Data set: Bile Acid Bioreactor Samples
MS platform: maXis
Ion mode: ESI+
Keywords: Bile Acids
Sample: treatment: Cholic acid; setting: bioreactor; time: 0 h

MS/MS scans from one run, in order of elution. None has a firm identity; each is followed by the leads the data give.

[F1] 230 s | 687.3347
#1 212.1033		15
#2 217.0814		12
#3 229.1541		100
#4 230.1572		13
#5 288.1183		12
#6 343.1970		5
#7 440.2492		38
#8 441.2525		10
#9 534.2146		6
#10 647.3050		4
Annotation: Formula: undetermined. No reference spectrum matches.

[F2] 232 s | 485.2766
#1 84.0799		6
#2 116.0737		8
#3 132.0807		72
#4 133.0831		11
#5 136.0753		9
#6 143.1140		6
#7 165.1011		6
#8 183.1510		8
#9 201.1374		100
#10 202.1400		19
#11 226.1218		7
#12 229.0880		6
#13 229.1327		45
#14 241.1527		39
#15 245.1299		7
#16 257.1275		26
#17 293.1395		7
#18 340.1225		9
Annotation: Best ion formula, uncertain: C26H37N4O5+. Confidence 0.59.
Annotated peaks: 257.1275 C15H17N2O2+; 229.1327 C14H17N2O+; 226.1218 C15H16NO+; 201.1374 C13H17N2+; 165.1011 C9H13N2O+; 136.0753 C8H10NO+; 132.0807 C9H10N+; 84.0799 C5H10N+

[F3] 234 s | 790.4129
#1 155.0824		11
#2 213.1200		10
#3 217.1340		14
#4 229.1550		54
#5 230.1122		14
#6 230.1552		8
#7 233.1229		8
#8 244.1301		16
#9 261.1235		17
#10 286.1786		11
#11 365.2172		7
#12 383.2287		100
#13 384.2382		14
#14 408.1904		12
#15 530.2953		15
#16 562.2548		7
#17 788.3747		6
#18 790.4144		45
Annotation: [M+H]+ of C41H55N7O9; a weak lead is CCC(C)C(NC(=O)C1CCCN1C(=O)CNC(=O)C1CCCN1C(=O)C(Cc1ccccc1)NC(=O)C1CCCN1C(=O)C(N)Cc1ccc(O)cc1)C(=O)O or something close to it. Confidence 0.52.
Annotated peaks: 790.4144 C41H56N7O9+ (precursor); 261.1235 C14H17N2O3+; 233.1229 C8H17N4O4+; 230.1552 C15H20NO+; 229.1550 C11H21N2O3+; 217.1340 C13H17N2O+; 213.1200 C5H17N4O5+; 155.0824 C7H11N2O2+
Chance of each structure for C41H55N7O9 [M+H]+: CCC(C)C(NC(=O)C1CCCN1C(=O)CNC(=O)C1CCCN1C(=O)C(Cc1ccccc1)NC(=O)C1CCCN1C(=O)C(N)Cc1ccc(O)cc1)C(=O)O: 40%; CC(C)CC(NC(=O)C1CCCN1C(=O)CNC(=O)C1CCCN1C(=O)C(Cc1ccccc1)NC(=O)C1CCCN1C(=O)C(N)Cc1ccc(O)cc1)C(=O)O (in silico): 4%; not listed: 56%

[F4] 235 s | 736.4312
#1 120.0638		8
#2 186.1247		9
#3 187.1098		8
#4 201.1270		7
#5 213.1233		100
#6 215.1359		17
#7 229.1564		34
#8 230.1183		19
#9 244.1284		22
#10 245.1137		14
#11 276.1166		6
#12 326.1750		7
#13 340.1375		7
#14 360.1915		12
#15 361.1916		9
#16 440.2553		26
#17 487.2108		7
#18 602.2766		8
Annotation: By mass alone: 120.0638 C4H10NO3+. Formula: undetermined. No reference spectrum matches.

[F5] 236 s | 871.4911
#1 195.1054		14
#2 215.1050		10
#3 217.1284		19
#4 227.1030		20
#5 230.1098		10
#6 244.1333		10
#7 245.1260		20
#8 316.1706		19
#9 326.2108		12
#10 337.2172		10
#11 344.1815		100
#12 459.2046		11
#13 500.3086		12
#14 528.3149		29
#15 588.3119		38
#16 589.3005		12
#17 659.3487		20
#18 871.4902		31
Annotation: Best ion formula, uncertain: C43H67N8O11+. A better scan would help confirm this. Confidence 0.73.
Annotated peaks: 871.4902 C43H67N8O11+ (precursor); 217.1284 C8H17N4O3+

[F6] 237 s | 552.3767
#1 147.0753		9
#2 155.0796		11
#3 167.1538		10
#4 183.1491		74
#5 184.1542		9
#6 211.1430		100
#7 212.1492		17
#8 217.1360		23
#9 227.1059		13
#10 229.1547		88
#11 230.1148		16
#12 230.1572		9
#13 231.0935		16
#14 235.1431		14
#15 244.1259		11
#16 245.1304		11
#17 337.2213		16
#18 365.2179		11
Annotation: Ion C28H50N5O6+, likely [M+H]+ of C28H49N5O6; structure open. Confidence 0.86.
Annotated peaks: 365.2179 C18H29N4O4+; 337.2213 C17H29N4O3+; 235.1431 C13H19N2O2+; 231.0935 C16H11N2+; 229.1547 C11H21N2O3+; 227.1059 C15H15O2+; 211.1430 C11H19N2O2+; 183.1491 C10H19N2O+; 167.1538 C10H19N2+; 147.0753 C5H11N2O3+
Chance of each structure for C28H49N5O6 [M+H]+: CC(C)CC(N)C(=O)N1CCCC1C(=O)NC(CC(C)C)C(=O)N1CCCC1C(=O)NC(CC(C)C)C(=O)O: 11%; CCC(C)C(N)C(=O)N1CCCC1C(=O)NC(C(=O)N1CCCC1C(=O)NC(C(=O)O)C(C)CC)C(C)CC (in silico): 4%; not listed: 85%

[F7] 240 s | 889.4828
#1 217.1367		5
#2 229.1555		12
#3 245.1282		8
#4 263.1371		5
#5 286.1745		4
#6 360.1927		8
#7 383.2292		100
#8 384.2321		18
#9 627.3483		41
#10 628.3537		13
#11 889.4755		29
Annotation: [M+H]+ of C46H64N8O10; a weak lead is CCC(C)C(NC(=O)C1CCCN1C(=O)CNC(=O)C1CCCN1C(=O)C(Cc1ccccc1)NC(=O)C1CCCN1C(=O)C(Cc1ccc(O)cc1)NC(=O)C(N)C(C)C)C(=O)O or something close to it. Class: Carboxylic acids and derivatives. Confidence 0.51.
Chance of each structure for C46H64N8O10 [M+H]+: CCC(C)C(NC(=O)C1CCCN1C(=O)CNC(=O)C1CCCN1C(=O)C(Cc1ccccc1)NC(=O)C1CCCN1C(=O)C(Cc1ccc(O)cc1)NC(=O)C(N)C(C)C)C(=O)O: 38%; not listed: 62%

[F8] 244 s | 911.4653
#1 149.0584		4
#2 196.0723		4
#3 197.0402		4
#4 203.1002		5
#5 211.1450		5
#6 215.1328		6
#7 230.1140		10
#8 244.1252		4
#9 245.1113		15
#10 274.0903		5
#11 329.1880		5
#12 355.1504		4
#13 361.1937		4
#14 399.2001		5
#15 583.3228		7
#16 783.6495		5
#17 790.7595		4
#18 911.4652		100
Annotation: [M+Na]+ of C46H64N8O10; a weak lead is CCC(C)C(NC(=O)C1CCCN1C(=O)CNC(=O)C1CCCN1C(=O)C(Cc1ccccc1)NC(=O)C1CCCN1C(=O)C(Cc1ccc(O)cc1)NC(=O)C(N)C(C)C)C(=O)O or something close to it. Class: Carboxylic acids and derivatives. Another ion of the same compound would help confirm this. Confidence 0.51.

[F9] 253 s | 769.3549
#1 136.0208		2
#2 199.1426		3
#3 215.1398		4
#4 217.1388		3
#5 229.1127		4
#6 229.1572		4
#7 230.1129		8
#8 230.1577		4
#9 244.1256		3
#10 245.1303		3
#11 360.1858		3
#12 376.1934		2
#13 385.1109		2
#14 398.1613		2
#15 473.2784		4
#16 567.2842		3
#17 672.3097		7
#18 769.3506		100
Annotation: Ion C39H50N6NaO9+, likely [M+Na]+ of C39H50N6O9; structure open. Class: Polypeptides. Another ion of the same compound would help confirm this. Confidence 0.90.
Annotated peaks: 769.3506 C39H50N6NaO9+ (precursor); 230.1577 C7H21N5NaO2+

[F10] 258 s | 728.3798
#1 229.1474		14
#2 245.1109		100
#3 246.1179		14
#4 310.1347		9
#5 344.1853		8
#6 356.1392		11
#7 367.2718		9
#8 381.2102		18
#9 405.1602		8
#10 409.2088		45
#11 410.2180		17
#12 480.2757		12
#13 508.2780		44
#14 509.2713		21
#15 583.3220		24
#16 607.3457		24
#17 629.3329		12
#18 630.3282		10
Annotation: Ranked ion formulas (unconfirmed): C36H59NO12P+ (97% of fragment height). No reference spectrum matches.

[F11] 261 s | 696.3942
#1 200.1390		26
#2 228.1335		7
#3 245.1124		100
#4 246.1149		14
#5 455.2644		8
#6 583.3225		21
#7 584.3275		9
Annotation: Formula: undetermined. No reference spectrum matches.

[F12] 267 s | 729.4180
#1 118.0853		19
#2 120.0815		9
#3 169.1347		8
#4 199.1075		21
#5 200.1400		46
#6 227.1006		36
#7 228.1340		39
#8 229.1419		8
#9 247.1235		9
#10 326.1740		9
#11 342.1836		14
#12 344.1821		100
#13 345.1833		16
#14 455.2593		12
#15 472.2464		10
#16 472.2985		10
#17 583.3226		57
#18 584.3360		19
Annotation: By mass alone: 118.0853 C5H12NO2+. Formula: undetermined. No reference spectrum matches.

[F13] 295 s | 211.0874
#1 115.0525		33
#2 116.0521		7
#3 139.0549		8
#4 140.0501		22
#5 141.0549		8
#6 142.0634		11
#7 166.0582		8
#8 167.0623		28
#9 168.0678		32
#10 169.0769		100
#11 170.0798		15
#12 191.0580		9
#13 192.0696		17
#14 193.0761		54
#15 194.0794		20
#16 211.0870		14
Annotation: [M+H]+ of C13H10N2O; a weak lead is 1-acetyl beta carboline, CC(=O)c1nccc2c1[nH]c1ccccc12 or something close to it. A better scan would help confirm this. Confidence 0.54.
Annotated peaks: 211.0870 C13H11N2O+ (precursor); 193.0761 C13H9N2+ (H2O lost); 169.0769 C11H9N2+ (C2H2O lost); 142.0634 C10H8N+ (C3H3NO lost); 140.0501 C10H6N+ (C3H5NO lost); 139.0549 C11H7+ (C2H4N2O lost); 115.0525 C9H7+ (C4H4N2O lost)
Chance of each structure for C13H10N2O [M+H]+: 1-acetyl beta carboline, CC(=O)c1nccc2c1[nH]c1ccccc12: 43%; 1-(1H-perimidin-2-yl)ethanone, CC(=O)C1=Nc2cccc3cccc(c23)N1: 5%; 1-(9H-pyrido[3,4-b]indol-4-yl)ethanone, CC(=O)c1cncc2[nH]c3ccccc3c12: 3%; not listed: 49%

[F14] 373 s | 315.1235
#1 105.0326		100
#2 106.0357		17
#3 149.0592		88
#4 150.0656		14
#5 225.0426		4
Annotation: [M+H]+ of C18H18O5, probably Diethylene glycol dibenzoate, O=C(OCCOCCOC(=O)c1ccccc1)c1ccccc1. Confidence 0.82.
Annotated peaks: 149.0592 C9H9O2+ (piece *CCOC(=O)c1ccccc1); 105.0326 C7H5O+ benzoyl
Chance of each structure for C18H18O5 [M+H]+: Diethylene glycol dibenzoate, O=C(OCCOCCOC(=O)c1ccccc1)c1ccccc1: 82%; not listed: 18%

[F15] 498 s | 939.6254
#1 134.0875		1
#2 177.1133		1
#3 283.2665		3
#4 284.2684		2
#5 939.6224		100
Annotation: Best ion formula, uncertain: C50H93NaO12P+. Another ion of the same compound would help confirm this.

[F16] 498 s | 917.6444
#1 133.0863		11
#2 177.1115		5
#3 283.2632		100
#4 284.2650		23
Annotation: Best ion formula, uncertain: C50H94O12P+. Another ion of the same compound would help confirm this. Confidence 0.74.
Annotated peaks: 283.2632 C18H35O2+

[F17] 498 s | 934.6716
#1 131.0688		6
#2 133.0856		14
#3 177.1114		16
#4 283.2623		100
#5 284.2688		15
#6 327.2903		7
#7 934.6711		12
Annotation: [M+NH4]+ of C46H92O17; probably CCCCCCCCCCCCCCCC(=O)OCCOCCOCCOCCOCCOCCOCCOCCOCCOCCOCCOCCOCCOCCOCCO or a near isomer. Confidence 0.71.
Annotated peaks: 934.6711 C46H96NO17+ (precursor); 327.2903 C20H39O3+; 283.2623 C18H35O2+; 177.1114 C8H17O4+; 133.0856 C6H13O3+; 131.0688 C6H11O3+
Chance of each structure for C46H92O17 [M+NH4]+: CCCCCCCCCCCCCCCC(=O)OCCOCCOCCOCCOCCOCCOCCOCCOCCOCCOCCOCCOCCOCCOCCO: 71%; not listed: 29%

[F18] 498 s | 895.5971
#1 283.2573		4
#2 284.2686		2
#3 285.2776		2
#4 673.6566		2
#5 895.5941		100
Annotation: Best ion formula, uncertain: C44H88NaO16+. A better scan would help confirm this.

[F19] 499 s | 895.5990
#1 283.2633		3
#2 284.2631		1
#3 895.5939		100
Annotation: [M+Na]+ of C44H88O16; a weak lead is CCCCCCCCCCCCCCCC(=O)OCCOCCOCCOCCOCCOCCOCCOCCOCCOCCOCCOCCOCCOCCO or something close to it. A better scan would help confirm this. Confidence 0.62.
Annotated peaks: 895.5939 C44H88NaO16+ (precursor); 283.2633 C18H35O2+
Chance of each structure for C44H88O16 [M+Na]+: CCCCCCCCCCCCCCCC(=O)OCCOCCOCCOCCOCCOCCOCCOCCOCCOCCOCCOCCOCCOCCO: 62%; not listed: 38%

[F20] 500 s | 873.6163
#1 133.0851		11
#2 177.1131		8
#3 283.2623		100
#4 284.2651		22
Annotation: [M+H]+ of C44H88O16; a weak lead is CCCCCCCCCCCCCCCC(=O)OCCOCCOCCOCCOCCOCCOCCOCCOCCOCCOCCOCCOCCOCCO or something close to it. Confidence 0.61.
Annotated peaks: 283.2623 C18H35O2+; 177.1131 C8H17O4+; 133.0851 C6H13O3+
Chance of each structure for C44H88O16 [M+H]+: CCCCCCCCCCCCCCCC(=O)OCCOCCOCCOCCOCCOCCOCCOCCOCCOCCOCCOCCOCCOCCO: 61%; not listed: 39%

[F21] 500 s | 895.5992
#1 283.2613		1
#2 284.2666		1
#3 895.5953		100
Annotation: [M+Na]+ of C44H88O16; a weak lead is CCCCCCCCCCCCCCCC(=O)OCCOCCOCCOCCOCCOCCOCCOCCOCCOCCOCCOCCOCCOCCO or something close to it. A better scan would help confirm this. Confidence 0.62.
Annotated peaks: 895.5953 C44H88NaO16+ (precursor); 283.2613 C18H35O2+
Chance of each structure for C44H88O16 [M+Na]+: CCCCCCCCCCCCCCCC(=O)OCCOCCOCCOCCOCCOCCOCCOCCOCCOCCOCCOCCOCCOCCO: 62%; not listed: 38%

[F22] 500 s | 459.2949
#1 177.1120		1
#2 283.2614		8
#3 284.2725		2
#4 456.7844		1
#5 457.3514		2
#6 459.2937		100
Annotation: Neutral losses: C6H8O6 to 283.2614. Ranked ion formulas (unconfirmed): C24H43O8+ (67% of fragment height). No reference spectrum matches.

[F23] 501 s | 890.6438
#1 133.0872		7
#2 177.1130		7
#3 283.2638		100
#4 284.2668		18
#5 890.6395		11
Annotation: [M+NH4]+ of C44H88O16; probably CCCCCCCCCCCCCCCC(=O)OCCOCCOCCOCCOCCOCCOCCOCCOCCOCCOCCOCCOCCOCCO or a near isomer. Confidence 0.72.
Annotated peaks: 890.6395 C44H92NO16+ (precursor); 283.2638 C18H35O2+; 177.1130 C8H17O4+; 133.0872 C6H13O3+
Chance of each structure for C44H88O16 [M+NH4]+: CCCCCCCCCCCCCCCC(=O)OCCOCCOCCOCCOCCOCCOCCOCCOCCOCCOCCOCCOCCOCCO: 72%; not listed: 28%

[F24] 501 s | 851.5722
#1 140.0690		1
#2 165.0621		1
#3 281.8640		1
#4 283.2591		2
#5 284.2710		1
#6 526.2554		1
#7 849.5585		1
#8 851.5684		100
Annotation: [M+Na]+ of C42H84O15; a weak lead is CCCCCCCCCCCCCCCC(=O)OCCOCCOCCOCCOCCOCCOCCOCCOCCOCCOCCOCCOCCO or something close to it. Another ion of the same compound would help confirm this. Confidence 0.69.
Annotated peaks: 851.5684 C42H84NaO15+ (precursor); 283.2591 C18H35O2+

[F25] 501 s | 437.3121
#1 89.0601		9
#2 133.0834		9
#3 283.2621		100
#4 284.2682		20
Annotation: By mass alone: 89.0601 C4H9O2+. Ranked ion formulas (unconfirmed): C23H41N4O4+ (81% of fragment height). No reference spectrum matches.
